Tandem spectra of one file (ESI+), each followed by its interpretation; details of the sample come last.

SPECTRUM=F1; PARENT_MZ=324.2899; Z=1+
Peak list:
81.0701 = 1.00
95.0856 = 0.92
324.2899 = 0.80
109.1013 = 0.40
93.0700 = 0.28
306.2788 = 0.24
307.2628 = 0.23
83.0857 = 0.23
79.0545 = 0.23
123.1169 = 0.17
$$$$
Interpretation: Ion C20H38NO2+, likely [M+H]+ of C20H37NO2; structure open. Retention 791 s.

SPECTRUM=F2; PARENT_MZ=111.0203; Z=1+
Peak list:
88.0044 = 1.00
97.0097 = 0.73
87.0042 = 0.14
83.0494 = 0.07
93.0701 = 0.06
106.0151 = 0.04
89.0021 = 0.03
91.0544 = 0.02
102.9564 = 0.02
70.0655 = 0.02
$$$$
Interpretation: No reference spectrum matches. No formula scored well. Retention 798 s.

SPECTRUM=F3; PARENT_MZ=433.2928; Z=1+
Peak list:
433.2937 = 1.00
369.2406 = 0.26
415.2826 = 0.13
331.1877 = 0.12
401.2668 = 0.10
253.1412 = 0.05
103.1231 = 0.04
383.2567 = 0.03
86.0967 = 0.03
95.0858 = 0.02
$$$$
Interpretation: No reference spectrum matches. Formula candidates: C22H37N6O3+ (score 0.74, explains 96%); C24H42NaO5+ (score 0.18, explains 80%); C21H41N2O7+ (score 0.08, explains 83%). The first would be C22H36N6O3 as [M+H]+. Precursor loses H2O to 415.2826, CH4O to 401.2668. Low-mass fragments fit 103.1231 C5H15N2+, 95.0858 C7H11+, 86.0967 C5H12N+. Retention 807 s.

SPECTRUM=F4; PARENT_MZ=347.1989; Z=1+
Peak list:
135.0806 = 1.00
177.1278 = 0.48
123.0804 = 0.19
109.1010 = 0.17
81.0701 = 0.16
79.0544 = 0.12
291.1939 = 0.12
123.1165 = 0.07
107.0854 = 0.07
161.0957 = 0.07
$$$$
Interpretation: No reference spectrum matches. Formula candidates: C17H32O5P+ (score 0.17, explains 95%). Low-mass fragments fit 135.0806 C9H11O+, 123.1165 C9H15+, 109.1010 C8H13+, 107.0854 C8H11+, 81.0701 C6H9+, 79.0544 C6H7+. Retention 810 s.

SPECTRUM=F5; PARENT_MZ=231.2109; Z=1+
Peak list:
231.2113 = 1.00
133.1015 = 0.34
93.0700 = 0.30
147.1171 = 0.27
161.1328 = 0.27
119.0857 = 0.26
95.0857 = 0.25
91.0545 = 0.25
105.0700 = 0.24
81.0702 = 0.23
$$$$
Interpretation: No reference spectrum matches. No formula scored well. Low-mass fragments fit 161.1328 C12H17+, 147.1171 C11H15+, 133.1015 C10H13+, 119.0857 C9H11+, 105.0700 C8H9+, 95.0857 C7H11+, 93.0700 C7H9+, 91.0545 C7H7+. Retention 810 s.

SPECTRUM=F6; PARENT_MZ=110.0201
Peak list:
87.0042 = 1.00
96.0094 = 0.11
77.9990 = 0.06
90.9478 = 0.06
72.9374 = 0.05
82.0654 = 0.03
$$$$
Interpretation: Reads as magnesium adduct ion (MgC2H4N3O+). Retention 813 s.

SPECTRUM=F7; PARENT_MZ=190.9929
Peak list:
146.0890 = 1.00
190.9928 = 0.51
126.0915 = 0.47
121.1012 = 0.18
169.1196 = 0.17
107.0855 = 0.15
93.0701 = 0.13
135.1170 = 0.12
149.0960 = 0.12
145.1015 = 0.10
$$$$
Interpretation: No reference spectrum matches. No formula scored well. Retention 813 s.

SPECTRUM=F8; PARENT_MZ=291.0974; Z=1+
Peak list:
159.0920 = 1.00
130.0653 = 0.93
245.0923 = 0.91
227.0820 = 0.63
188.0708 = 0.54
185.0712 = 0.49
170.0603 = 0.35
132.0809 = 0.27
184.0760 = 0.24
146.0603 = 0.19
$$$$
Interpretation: Tentatively Malonyltryptophan, O=C(O)CC(=O)NC(Cc1c[nH]c2ccccc12)C(=O)O (C14H14N2O5, [M+H]+). Class: Carboxylic acids and derivatives. Retention 814 s.
Structure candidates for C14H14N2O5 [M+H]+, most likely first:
Malonyltryptophan, O=C(O)CC(=O)NC(Cc1c[nH]c2ccccc12)C(=O)O, p=0.52
none of these, p=0.48

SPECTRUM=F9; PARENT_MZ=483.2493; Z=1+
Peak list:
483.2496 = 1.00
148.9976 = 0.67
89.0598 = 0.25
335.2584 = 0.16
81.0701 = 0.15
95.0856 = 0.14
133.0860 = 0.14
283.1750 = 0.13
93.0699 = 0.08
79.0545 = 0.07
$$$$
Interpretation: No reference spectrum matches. Formula candidates: C23H41NaO7P+ (score 0.67, explains 97%). The first would be C23H41O7P as [M+Na]+. Low-mass fragments fit 133.0860 C6H13O3+, 95.0856 C7H11+, 93.0699 C7H9+, 89.0598 C4H9O2+, 81.0701 C6H9+, 79.0545 C6H7+. Retention 814 s.

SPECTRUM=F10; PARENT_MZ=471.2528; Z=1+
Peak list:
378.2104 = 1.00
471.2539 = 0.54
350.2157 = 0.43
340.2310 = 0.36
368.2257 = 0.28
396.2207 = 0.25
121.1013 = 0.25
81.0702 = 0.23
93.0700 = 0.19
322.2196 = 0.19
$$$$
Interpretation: Fragments: 378.2104 C21H32NO3S+, 350.2157 C20H32NO2S+. Ion formula probably C23H39N2O6S+. Retention 815 s.

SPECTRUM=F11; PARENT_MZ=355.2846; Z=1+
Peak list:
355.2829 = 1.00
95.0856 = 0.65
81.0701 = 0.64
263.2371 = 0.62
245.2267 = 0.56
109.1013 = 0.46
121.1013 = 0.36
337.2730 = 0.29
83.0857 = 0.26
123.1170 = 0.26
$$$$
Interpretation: Ion C21H39O4+, likely [M+H]+ of C21H38O4; structure open. Retention 816 s.

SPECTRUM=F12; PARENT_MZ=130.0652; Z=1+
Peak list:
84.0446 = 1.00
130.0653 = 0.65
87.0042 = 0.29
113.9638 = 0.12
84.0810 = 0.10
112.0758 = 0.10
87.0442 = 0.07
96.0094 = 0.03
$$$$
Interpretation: The ion is C9H8N+. May be an in-source fragment. Much of the strong signal is not assigned to this ion. Retention 817 s.

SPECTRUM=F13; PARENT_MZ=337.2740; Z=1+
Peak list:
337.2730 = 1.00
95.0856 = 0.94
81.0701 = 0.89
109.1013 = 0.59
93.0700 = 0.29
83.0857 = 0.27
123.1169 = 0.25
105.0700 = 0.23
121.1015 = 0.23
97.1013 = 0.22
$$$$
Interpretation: A weak lead: MG 18:2, C21H38O4, [M+H-H2O]+. Retention 818 s.

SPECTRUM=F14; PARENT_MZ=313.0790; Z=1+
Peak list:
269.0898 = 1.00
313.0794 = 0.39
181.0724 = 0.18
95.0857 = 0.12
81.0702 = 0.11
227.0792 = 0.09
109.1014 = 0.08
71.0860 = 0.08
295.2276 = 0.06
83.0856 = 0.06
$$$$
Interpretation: Tentatively Malonyltryptophan, O=C(O)CC(=O)NC(Cc1c[nH]c2ccccc12)C(=O)O (C14H14N2O5, [M+Na]+). This ion alone may not settle the call. Retention 821 s.

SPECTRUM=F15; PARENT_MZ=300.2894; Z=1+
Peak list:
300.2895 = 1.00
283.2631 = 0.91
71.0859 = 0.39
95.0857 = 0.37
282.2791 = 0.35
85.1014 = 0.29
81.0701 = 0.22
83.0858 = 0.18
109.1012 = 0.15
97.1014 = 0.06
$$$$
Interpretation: [M+H]+ of C18H37NO2; probably Palmitoylethanolamide, CCCCCCCCCCCCCCCC(=O)NCCO or a near isomer. Retention 825 s.
Structure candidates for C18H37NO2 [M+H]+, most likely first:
Palmitoylethanolamide, CCCCCCCCCCCCCCCC(=O)NCCO, p=0.75
2-aminoethyl hexadecanoate, CCCCCCCCCCCCCCCC(=O)OCCN, p=0.04
none of these, p=0.21

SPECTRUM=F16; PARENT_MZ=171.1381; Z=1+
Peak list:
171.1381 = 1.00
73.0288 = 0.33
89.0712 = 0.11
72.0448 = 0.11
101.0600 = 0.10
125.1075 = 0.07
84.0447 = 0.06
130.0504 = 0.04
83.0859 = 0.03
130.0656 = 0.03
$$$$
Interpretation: A weak lead: FA 10:1, C10H18O2, [M+H]+. Retention 826 s.

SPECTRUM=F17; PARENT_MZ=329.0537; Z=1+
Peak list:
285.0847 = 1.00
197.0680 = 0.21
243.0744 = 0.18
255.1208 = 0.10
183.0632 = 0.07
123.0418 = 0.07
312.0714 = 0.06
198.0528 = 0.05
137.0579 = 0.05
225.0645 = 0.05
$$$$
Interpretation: The ion is C14H14KN2O5+. This ion alone may not settle the call. Much of the strong signal is not assigned to this ion. Retention 826 s.

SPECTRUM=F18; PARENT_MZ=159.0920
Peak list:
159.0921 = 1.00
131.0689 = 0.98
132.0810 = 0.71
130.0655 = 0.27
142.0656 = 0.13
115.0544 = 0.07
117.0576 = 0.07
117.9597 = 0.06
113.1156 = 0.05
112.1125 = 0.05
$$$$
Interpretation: Peaks explained: 142.0656 C10H8N+, 132.0810 C9H10N+, 130.0655 C9H8N+, 115.0544 C9H7+. Ion C10H11N2+, likely [M+H]+ of C10H10N2; structure open. Retention 827 s.
Structure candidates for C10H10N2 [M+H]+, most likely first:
1,2,3,4-tetrahydropyrrolo[2,3-b]indole, c1ccc2c3c([nH]c2c1)NCC3, p=0.07
2-(1H-indol-3-yl)ethanimine, N=CCc1c[nH]c2ccccc12, p=0.06
1,2,3,4-tetrahydropyrrolo[3,4-b]indole, c1ccc2c3c([nH]c2c1)CNC3, p=0.04
none of these, p=0.83

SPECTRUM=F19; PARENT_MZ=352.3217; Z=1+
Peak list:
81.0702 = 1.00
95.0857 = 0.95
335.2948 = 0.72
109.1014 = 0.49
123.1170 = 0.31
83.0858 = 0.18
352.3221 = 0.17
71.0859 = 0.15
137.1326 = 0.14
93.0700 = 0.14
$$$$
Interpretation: Assigned ions: 335.2948 C22H39O2+, 95.0857 C7H11+, 81.0702 C6H9+. A weak lead: FA 22:3, C22H38O2, [M+NH4]+. Retention 830 s.

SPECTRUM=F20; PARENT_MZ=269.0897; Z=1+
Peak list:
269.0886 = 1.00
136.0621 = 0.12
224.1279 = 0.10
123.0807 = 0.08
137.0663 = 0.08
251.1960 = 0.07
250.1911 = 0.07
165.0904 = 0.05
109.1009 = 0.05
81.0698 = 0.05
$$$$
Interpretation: Ion C13H14N2NaO3+, likely [M+Na]+ of C13H14N2O3; structure open. Class: Carboxylic acids and derivatives. This scan alone may not settle the call. Retention 831 s.
Structure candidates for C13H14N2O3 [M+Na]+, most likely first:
N-Acetyltryptophan, CC(=O)NC(Cc1c[nH]c2ccccc12)C(=O)O, p=0.21
none of these, p=0.79

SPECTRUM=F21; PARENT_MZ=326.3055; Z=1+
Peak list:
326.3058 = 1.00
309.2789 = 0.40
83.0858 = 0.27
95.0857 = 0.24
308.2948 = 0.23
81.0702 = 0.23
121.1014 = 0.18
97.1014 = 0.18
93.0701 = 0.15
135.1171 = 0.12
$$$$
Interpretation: Fragments: 309.2789 C20H37O2+, 308.2948 C20H38NO+, 95.0857 C7H11+, 83.0858 C6H11+. A weak lead: NAE 18:1, C20H39NO2, [M+H]+. Retention 831 s.

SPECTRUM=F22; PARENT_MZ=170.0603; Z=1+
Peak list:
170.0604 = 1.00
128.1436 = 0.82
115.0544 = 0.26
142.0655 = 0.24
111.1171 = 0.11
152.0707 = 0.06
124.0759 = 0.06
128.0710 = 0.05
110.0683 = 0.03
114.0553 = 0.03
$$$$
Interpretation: Ion formula probably C11H8NO+. Retention 832 s.

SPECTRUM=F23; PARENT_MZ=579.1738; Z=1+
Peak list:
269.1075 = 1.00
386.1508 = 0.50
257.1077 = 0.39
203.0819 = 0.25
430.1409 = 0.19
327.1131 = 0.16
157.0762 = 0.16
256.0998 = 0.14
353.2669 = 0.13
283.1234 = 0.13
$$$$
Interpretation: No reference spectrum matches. No formula scored well. Low-mass fragments fit 157.0762 C10H9N2+. Retention 835 s.

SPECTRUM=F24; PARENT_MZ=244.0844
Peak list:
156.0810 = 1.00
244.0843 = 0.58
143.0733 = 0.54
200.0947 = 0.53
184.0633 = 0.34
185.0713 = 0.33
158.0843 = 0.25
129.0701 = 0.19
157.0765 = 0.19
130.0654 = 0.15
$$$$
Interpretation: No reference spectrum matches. No formula scored well. Precursor loses CO2 to 200.0947, C2H4O2 to 184.0633, C3H2O3 to 158.0843. Retention 836 s.

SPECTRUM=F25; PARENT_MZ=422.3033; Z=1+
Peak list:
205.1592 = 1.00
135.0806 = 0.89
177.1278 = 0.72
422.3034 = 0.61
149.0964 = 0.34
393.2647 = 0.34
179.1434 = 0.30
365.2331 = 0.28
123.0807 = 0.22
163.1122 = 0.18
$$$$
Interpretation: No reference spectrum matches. Formula candidates: C21H45NO5P+ (score 0.16, explains 100%). Low-mass fragments fit 163.1122 C11H15O+, 149.0964 C10H13O+, 135.0806 C9H11O+, 123.0807 C8H11O+. Retention 837 s.

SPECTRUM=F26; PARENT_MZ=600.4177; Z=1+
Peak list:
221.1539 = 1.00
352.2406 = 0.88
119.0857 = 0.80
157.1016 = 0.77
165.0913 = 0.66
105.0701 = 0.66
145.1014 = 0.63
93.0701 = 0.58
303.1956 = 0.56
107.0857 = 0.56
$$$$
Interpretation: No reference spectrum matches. Formula candidates: C36H59NO4P+ (score 0.25, explains 100%). Low-mass fragments fit 157.1016 C12H13+, 145.1014 C11H13+, 119.0857 C9H11+, 107.0857 C8H11+, 105.0701 C8H9+, 93.0701 C7H9+. Retention 838 s.

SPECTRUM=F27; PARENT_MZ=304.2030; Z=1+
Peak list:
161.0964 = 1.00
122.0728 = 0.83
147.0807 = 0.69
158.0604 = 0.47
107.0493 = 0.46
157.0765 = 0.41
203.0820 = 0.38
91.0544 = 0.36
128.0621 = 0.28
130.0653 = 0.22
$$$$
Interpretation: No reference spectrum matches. No formula scored well. Low-mass fragments fit 157.0765 C10H9N2+, 130.0653 C9H8N+, 107.0493 C7H7O+, 91.0544 C7H7+. Retention 840 s.

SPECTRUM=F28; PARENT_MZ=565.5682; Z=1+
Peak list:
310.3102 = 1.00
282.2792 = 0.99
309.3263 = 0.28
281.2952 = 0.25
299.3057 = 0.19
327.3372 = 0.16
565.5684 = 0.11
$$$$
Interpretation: Main product ions: 310.3102 C20H40NO+, 309.3263 C20H41N2+, 282.2792 C18H36NO+, 281.2952 C18H37N2+. [M+H]+ of C36H72N2O2; probably N-[2-(hexadecanoylamino)ethyl]octadecanamide, CCCCCCCCCCCCCCCCCC(=O)NCCNC(=O)CCCCCCCCCCCCCCC or a near isomer. Retention 841 s.
Structure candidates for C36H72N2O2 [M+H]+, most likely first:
N-[2-(hexadecanoylamino)ethyl]octadecanamide, CCCCCCCCCCCCCCCCCC(=O)NCCNC(=O)CCCCCCCCCCCCCCC, p=0.73
none of these, p=0.27

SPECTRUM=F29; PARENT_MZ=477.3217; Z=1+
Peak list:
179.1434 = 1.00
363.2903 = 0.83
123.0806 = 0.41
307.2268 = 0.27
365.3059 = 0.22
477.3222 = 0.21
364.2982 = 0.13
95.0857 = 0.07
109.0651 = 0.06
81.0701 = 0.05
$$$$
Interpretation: Ion formula probably C28H45O6+. This ion alone may not settle the call. Retention 844 s.

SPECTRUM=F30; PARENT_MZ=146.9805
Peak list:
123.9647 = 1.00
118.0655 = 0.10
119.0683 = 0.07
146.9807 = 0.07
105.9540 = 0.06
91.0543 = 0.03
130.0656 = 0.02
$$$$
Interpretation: Likely inorganic or metal-containing ion. Retention 848 s.

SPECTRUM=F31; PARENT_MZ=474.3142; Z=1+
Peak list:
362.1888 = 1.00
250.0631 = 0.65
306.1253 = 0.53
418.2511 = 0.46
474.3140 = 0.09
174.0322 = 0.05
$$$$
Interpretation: Ion formula probably C28H45NO3P+. Retention 851 s.
Structure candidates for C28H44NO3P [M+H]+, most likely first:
CC(C)(C)c1ccc(OP(N)(=O)Oc2ccc(C(C)(C)C)cc2C(C)(C)C)c(C(C)(C)C)c1 (in silico), p=0.18
none of these, p=0.82

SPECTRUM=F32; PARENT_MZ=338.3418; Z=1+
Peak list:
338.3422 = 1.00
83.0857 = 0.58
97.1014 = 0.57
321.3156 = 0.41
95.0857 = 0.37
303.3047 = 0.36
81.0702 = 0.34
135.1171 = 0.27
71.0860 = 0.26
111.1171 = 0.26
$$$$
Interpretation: Ion C22H44NO+, likely [M+H]+ of C22H43NO; structure open. Class: Fatty Acyls. Retention 858 s.

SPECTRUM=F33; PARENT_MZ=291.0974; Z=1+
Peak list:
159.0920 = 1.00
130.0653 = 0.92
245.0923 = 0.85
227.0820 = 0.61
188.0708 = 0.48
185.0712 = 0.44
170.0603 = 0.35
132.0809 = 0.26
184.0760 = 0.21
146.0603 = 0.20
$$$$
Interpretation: Tentatively Malonyltryptophan, O=C(O)CC(=O)NC(Cc1c[nH]c2ccccc12)C(=O)O (C14H14N2O5, [M+H]+). Class: Carboxylic acids and derivatives. Retention 860 s.
Structure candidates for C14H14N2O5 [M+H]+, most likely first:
Malonyltryptophan, O=C(O)CC(=O)NC(Cc1c[nH]c2ccccc12)C(=O)O, p=0.52
none of these, p=0.48

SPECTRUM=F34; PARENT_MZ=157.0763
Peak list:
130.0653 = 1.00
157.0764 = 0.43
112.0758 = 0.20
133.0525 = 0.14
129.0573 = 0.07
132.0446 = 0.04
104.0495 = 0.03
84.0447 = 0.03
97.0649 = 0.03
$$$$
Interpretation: Ion formula probably C10H9N2+. Retention 862 s.

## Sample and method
Species: Solanum lycopersicum
MS platform: Q Exactive
Preparation in this study: Extraction with methanol-water (1:1), amitriptyline internal standard, Scherzo column, Q Exactive, positive electrospray ionization.
Material: Endocarp
Method: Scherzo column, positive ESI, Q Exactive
Extract: methanol-water (1:1)
Dataset: Tomato Endophyte Positive Mode
Tags: Tomato, Endophyte
Repository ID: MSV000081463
